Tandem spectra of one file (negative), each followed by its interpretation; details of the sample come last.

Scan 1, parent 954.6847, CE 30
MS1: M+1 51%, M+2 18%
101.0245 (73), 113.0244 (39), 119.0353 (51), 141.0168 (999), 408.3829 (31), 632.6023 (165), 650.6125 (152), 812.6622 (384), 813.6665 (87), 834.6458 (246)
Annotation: No formula scored well. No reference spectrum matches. RT 1042 s.

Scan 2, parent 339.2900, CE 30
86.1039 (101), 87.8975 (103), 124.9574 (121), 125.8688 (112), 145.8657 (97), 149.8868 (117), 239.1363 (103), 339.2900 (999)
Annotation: Best ion formula, uncertain: C21H39O3-. The spectrum may be mixed. RT 1041 s.

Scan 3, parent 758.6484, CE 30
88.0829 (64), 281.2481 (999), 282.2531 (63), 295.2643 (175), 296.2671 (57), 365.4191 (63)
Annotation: Candidate ion formulas, none certain: C44H88NO8- (score 0.19, explains 59%). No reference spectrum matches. The spectrum may be mixed. RT 1042 s.

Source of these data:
Species: Caenorhabditis elegans
MS platform: Thermo Orbitrap ID-X Tribrid
Study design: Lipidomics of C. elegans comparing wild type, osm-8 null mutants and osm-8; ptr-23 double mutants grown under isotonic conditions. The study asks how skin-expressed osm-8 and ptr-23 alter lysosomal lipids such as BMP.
Medium: NGM plates with OP50, 51 mM NaCl
Material: whole worms (day 1 adults)
Time: day 1 adult
Genotype: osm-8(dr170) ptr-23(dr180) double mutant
Method: negative mode lipidomics, C18
Data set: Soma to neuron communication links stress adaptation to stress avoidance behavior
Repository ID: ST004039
